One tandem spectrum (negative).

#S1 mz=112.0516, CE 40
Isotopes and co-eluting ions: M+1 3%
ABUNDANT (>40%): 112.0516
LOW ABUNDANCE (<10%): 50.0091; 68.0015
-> Likely formula C4H7N3O ([M-H]-, ion C4H6N3O-). This scan alone may not settle the call. (p = 0.84). Retention time: 9.6 min.

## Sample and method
Sample origin: Mus musculus
Acquired on: Thermo Q Exactive Orbitrap
Extract: 80% methanol
Material: embryonic stem cell derived eye organoids
Genotype: wild type
Treatment: none (no isotopic labeling)
Strain: Rx-GFP knock-in EB5 embryonic stem cell line
This injection: chromatography: HILIC; XBridge BEH Amide (100 x 3.0mm, 3.5um)
Title: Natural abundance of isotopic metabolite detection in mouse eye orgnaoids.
